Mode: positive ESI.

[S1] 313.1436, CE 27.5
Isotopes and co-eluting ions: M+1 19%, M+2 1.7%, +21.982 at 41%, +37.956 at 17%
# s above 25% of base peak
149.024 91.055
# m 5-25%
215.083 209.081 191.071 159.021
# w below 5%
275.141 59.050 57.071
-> Likely Benzyl butyl phthalate, CCCCOC(=O)c1ccccc1C(=O)OCc1ccccc1 or a close isomer (C19H20O4, [M+H]+). Elutes at 6.0 min.
Assigned peaks: m/z 91.055 C7H7+; m/z 149.024 C8H5O3+; m/z 191.071 C11H11O3+; m/z 209.081 C11H13O4+
Chance of each structure for C19H20O4 [M+H]+: Benzyl butyl phthalate, CCCCOC(=O)c1ccccc1C(=O)OCc1ccccc1 0.83; not listed 0.17

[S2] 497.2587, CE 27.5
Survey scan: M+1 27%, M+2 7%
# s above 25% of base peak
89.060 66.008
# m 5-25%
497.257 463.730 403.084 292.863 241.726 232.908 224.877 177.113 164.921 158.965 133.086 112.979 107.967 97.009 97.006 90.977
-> Ion formula probably C28H43KO3P+. This ion alone may not settle the call. Much of the strong signal is not assigned to this ion. Elutes at 5.9 min.

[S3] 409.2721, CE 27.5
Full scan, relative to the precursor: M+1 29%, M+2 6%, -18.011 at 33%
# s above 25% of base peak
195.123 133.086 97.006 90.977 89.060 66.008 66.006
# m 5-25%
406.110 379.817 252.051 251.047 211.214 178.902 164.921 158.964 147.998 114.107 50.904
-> Composition C22H42KO4+; not identified further. This ion alone may not settle the call. Much of the strong signal is not assigned to this ion. Elutes at 6.0 min.

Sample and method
Organism: Homo sapiens
MS platform: Thermo Q Exactive Orbitrap
Preparation in this study: 8 spheroids per sample; 3-phase extraction (hexane, ethyl acetate, ACN, aqueous) with SPLASH internal standards; reversed-phase C18 LC, Q Exactive Orbitrap, positive mode, dd-MS2.
Treatment: adipogenic differentiation cocktail
Time: day 0
Method: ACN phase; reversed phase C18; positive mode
Strain: TERT-hWA
Extract: ACN phase
Material: Adipocyte spheroids
Dataset: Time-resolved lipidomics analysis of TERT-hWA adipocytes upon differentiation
